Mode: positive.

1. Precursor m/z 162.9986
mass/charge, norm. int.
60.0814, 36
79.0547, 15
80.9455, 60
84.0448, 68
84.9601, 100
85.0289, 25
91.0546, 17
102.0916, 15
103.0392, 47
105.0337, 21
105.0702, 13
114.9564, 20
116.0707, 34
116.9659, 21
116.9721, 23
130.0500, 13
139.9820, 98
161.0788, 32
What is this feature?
Likely inorganic or metal-containing ion. This scan alone may not settle the call. Retention 1.7 min.

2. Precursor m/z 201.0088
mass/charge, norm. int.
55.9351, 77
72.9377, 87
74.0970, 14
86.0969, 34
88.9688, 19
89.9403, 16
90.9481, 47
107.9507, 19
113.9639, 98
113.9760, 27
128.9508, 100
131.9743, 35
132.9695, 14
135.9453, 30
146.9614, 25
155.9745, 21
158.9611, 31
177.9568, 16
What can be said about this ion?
Likely iron adduct ion: FeC7H10N2Na+. Retention 1.6 min.

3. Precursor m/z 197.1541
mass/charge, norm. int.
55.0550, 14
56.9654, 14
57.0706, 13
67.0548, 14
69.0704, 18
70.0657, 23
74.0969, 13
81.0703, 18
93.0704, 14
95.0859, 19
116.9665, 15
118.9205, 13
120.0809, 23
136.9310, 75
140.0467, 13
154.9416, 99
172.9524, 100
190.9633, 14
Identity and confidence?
Small ions: 95.0859 C7H11+, 93.0704 C7H9+, 81.0703 C6H9+, 74.0969 C4H12N+, 69.0704 C5H9+, 67.0548 C5H7+, 57.0706 C4H9+, 55.0550 C4H7+. No formula scored well. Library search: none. Retention 1.8 min.

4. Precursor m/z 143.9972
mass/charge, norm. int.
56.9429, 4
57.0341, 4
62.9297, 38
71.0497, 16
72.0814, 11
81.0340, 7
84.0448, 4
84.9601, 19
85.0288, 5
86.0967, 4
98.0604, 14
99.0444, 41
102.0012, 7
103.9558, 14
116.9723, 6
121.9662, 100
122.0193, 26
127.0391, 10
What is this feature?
Likely inorganic or metal-containing ion. This scan alone may not settle the call. Retention 1.8 min.

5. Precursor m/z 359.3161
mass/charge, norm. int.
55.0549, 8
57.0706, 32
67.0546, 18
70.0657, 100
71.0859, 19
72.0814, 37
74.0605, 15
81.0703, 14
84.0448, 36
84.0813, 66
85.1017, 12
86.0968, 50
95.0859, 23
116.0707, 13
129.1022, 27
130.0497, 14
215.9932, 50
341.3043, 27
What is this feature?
Small ions: 130.0497 C5H8NO3+, 116.0707 C5H10NO2+, 95.0859 C7H11+, 86.0968 C5H12N+, 85.1017 C6H13+, 84.0813 C5H10N+, 84.0448 C4H6NO+, 81.0703 C6H9+, 74.0605 C3H8NO+, 72.0814 C4H10N+, 71.0859 C5H11+, 70.0657 C4H8N+, 67.0546 C5H7+, 57.0706 C4H9+, 55.0549 C4H7+. Often a marker: 86.0968 (leucine or isoleucine immonium), 84.0813 (lysine or pipecolate immonium), 84.0448 (glutamate or glutamine fragment); isomers are possible. No formula scored well. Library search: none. Retention 1.6 min.

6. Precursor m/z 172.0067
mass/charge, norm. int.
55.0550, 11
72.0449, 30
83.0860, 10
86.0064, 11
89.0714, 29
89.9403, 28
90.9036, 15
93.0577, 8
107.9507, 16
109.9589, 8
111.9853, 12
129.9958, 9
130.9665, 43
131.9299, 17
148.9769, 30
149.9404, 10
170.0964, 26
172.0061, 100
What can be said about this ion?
Tentative composition C6H6NO3S+. The call may need more than this one scan. Retention 1.8 min.

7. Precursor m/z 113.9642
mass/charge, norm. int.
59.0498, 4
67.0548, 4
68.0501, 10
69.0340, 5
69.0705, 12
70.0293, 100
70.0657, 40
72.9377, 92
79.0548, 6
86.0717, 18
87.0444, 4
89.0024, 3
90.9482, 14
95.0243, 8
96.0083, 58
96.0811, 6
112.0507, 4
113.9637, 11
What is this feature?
No formula scored well. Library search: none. Retention 1.8 min.

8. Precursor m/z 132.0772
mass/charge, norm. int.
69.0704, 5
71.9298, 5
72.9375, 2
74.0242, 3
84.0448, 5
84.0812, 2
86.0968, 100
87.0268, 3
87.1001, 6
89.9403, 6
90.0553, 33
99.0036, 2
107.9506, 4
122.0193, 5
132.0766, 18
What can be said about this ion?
Ion formula C4H10N3O2+; adduct and structure open. Much of the strong signal is not assigned to this ion. Retention 1.6 min.

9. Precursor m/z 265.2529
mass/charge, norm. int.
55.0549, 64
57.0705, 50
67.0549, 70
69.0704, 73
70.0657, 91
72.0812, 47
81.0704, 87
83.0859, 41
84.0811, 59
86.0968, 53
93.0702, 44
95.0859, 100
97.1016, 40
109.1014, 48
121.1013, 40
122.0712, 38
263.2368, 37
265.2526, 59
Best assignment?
Small ions: 121.1013 C9H13+, 109.1014 C8H13+, 97.1016 C7H13+, 95.0859 C7H11+, 93.0702 C7H9+, 83.0859 C6H11+, 81.0704 C6H9+, 69.0704 C5H9+, 67.0549 C5H7+, 57.0705 C4H9+, 55.0549 C4H7+. No formula scored well. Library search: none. Retention 1.7 min.

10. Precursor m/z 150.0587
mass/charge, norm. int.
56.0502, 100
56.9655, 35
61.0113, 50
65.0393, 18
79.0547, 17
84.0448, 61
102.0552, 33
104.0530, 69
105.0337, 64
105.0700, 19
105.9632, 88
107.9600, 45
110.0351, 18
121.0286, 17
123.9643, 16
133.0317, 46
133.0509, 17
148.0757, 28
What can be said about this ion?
Ion formula C5H12NO2S+; adduct and structure open. Retention 1.6 min.

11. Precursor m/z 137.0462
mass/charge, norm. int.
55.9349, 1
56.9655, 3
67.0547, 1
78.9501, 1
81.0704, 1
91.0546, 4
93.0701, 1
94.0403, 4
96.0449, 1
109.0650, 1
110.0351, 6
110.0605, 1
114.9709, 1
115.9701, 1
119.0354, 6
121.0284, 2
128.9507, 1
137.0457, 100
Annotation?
Likely formula C5H4N4O ([M+H]+, ion C5H5N4O+). Retention 1.6 min.

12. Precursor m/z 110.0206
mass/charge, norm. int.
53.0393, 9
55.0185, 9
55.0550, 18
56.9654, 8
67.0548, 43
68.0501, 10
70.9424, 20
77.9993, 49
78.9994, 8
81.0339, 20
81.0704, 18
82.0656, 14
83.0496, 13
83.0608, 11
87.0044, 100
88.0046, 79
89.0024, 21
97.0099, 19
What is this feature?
Small ions: 55.0185 C3H3O+. No formula scored well. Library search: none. Retention 1.8 min.

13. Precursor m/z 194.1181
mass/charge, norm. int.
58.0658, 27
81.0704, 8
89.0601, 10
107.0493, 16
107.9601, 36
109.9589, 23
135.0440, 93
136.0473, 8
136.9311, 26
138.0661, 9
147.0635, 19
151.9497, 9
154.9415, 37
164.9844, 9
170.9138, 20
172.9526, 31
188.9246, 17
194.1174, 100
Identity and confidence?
Likely formula C11H15NO2 ([M+H]+, ion C11H16NO2+). Retention 1.8 min.

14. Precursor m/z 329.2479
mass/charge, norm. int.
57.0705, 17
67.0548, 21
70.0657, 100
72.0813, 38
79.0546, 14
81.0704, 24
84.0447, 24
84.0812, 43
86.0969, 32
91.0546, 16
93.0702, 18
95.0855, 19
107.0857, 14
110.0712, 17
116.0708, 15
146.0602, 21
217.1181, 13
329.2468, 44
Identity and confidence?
Small ions: 116.0708 C5H10NO2+, 110.0712 C5H8N3+, 107.0857 C8H11+, 95.0855 C7H11+, 93.0702 C7H9+, 91.0546 C7H7+, 86.0969 C5H12N+, 84.0812 C5H10N+, 84.0447 C4H6NO+, 81.0704 C6H9+, 79.0546 C6H7+, 72.0813 C4H10N+, 70.0657 C4H8N+, 67.0548 C5H7+, 57.0705 C4H9+. Often a marker: 110.0712 (histidine immonium), 91.0546 (benzyl or tropylium), 86.0969 (leucine or isoleucine immonium); isomers are possible. No formula scored well. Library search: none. Retention 1.6 min.

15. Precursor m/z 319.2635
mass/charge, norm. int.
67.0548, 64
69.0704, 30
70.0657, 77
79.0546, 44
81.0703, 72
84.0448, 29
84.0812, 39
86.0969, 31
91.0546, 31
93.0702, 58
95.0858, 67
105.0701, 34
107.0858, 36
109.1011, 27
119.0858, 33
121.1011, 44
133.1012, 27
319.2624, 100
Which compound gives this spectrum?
Small ions: 133.1012 C10H13+, 121.1011 C9H13+, 119.0858 C9H11+, 109.1011 C8H13+, 107.0858 C8H11+, 105.0701 C8H9+, 95.0858 C7H11+, 93.0702 C7H9+, 91.0546 C7H7+, 86.0969 C5H12N+, 84.0812 C5H10N+, 84.0448 C4H6NO+, 81.0703 C6H9+, 79.0546 C6H7+, 70.0657 C4H8N+, 69.0704 C5H9+, 67.0548 C5H7+. Often a marker: 91.0546 (benzyl or tropylium), 86.0969 (leucine or isoleucine immonium), 84.0812 (lysine or pipecolate immonium); isomers are possible. No formula scored well. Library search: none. Retention 1.8 min.

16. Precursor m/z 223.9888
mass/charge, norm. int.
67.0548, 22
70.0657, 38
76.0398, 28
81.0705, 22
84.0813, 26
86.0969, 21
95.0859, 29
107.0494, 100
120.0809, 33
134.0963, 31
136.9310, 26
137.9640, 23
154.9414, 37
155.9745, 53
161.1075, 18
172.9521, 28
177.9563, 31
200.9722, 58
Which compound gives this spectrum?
Likely inorganic or metal-containing ion. This scan alone may not settle the call. Retention 1.8 min.

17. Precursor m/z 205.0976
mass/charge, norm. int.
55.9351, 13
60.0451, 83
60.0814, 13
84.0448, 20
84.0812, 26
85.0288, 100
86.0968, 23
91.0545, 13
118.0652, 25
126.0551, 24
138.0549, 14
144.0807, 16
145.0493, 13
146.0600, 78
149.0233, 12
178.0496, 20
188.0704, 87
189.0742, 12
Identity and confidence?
[M+H]+ of C11H12N2O2; best candidate, uncertain: Tryptophan, NC(Cc1c[nH]c2ccccc12)C(=O)O. Retention 1.7 min.
Possible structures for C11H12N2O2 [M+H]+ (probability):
- Tryptophan, NC(Cc1c[nH]c2ccccc12)C(=O)O (0.62)
- something else (0.38)
Assigned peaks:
- 60.0451 C2H6NO+
- 84.0448 C4H6NO+
- 84.0812 C5H10N+
- 85.0288 C4H5O2+
- 91.0545 C7H7+
- 118.0652 C8H8N+ loss of C3H5NO2
- 126.0551 C6H8NO2+ loss of C5H5N
- 138.0549 C7H8NO2+ loss of C4H5N
- 144.0807 C10H10N+ loss of CH3NO2
- 146.0600 C9H8NO+ loss of C2H5NO
- 188.0704 C11H10NO2+ loss of NH3

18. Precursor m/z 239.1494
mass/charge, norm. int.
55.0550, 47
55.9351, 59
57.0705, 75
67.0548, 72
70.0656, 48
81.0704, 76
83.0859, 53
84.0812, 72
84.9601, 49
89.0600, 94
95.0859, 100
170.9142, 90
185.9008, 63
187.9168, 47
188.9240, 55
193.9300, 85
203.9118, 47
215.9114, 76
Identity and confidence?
Small ions: 89.0600 C4H9O2+, 84.0812 C5H10N+, 70.0656 C4H8N+, 57.0705 C4H9+. Often a marker: 89.0600 (polyethylene glycol unit), 84.0812 (lysine or pipecolate immonium), 70.0656 (proline immonium); isomers are possible. No formula scored well. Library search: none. Retention 1.7 min.

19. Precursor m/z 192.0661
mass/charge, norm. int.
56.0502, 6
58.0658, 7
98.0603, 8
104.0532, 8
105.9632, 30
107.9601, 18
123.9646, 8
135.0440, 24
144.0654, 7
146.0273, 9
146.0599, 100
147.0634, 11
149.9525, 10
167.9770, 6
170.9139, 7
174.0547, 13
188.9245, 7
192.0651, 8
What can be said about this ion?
[M+H]+ of C10H9NO3; best candidate, uncertain: 5-hydroxyindole-3-acetic acid, O=C(O)Cc1c[nH]c2ccc(O)cc12. Retention 1.7 min.
Possible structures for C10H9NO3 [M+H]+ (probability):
- 5-hydroxyindole-3-acetic acid, O=C(O)Cc1c[nH]c2ccc(O)cc12 (0.51)
- something else (0.49)
Assigned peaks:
- 56.0502 C3H6N+
- 135.0440 C8H7O2+ loss of C2H3NO
- 146.0599 C9H8NO+ loss of CH2O2
- 174.0547 C10H8NO2+ loss of H2O
- 192.0651 C10H10NO3+ (precursor)

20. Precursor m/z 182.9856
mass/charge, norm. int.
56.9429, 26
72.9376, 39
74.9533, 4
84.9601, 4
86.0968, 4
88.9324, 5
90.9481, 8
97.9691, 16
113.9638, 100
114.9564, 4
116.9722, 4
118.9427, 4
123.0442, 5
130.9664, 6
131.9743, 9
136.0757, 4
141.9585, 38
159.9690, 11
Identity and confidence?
Likely inorganic or metal-containing ion. Retention 1.6 min.

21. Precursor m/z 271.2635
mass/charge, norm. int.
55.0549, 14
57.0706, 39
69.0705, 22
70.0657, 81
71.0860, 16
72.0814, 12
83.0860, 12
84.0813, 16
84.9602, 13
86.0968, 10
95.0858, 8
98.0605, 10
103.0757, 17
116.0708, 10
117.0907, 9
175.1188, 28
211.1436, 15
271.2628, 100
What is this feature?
Small ions: 103.0757 C5H11O2+, 83.0860 C6H11+, 71.0860 C5H11+, 70.0657 C4H8N+, 69.0705 C5H9+, 57.0706 C4H9+, 55.0549 C4H7+. Often a marker: 70.0657 (proline immonium); isomers are possible. No formula scored well. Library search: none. Retention 1.5 min.

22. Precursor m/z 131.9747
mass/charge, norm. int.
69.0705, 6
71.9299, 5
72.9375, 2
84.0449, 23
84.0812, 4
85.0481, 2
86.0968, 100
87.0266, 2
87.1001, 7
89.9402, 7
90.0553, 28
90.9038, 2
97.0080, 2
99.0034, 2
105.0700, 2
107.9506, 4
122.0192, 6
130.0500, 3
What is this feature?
No formula scored well. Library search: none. Retention 1.8 min.

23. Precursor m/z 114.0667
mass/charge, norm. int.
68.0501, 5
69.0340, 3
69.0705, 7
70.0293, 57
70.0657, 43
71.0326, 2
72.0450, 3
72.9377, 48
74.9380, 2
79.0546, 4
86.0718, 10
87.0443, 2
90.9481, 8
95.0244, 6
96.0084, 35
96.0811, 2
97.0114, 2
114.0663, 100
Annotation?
[M+H]+ of C4H7N3O; probably Creatinine, CN1CC(=O)NC1=N or a near isomer. Retention 1.8 min.

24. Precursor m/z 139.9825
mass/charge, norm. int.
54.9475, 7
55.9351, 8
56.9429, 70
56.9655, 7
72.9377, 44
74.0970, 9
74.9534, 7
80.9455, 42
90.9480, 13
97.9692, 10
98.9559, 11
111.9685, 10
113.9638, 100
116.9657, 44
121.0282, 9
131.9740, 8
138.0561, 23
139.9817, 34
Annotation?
Likely inorganic or metal-containing ion. Retention 1.6 min.

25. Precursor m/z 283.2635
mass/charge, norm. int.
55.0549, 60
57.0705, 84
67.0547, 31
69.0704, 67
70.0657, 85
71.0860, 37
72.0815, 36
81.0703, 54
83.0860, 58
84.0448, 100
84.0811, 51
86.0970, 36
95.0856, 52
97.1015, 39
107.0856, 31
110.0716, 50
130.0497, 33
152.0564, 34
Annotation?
Small ions: 97.1015 C7H13+, 95.0856 C7H11+, 83.0860 C6H11+, 81.0703 C6H9+, 72.0815 C4H10N+, 71.0860 C5H11+, 70.0657 C4H8N+, 69.0704 C5H9+, 67.0547 C5H7+, 57.0705 C4H9+, 55.0549 C4H7+. Often a marker: 70.0657 (proline immonium); isomers are possible. No formula scored well. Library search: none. Retention 1.7 min.

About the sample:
Species: Mus musculus
MS platform: Q Exactive Plus
Material: large intestine tissue
Time: 10 days of treatment
Intestine segment position: B
Treatment: none (uninfected)
Health: uninfected
Data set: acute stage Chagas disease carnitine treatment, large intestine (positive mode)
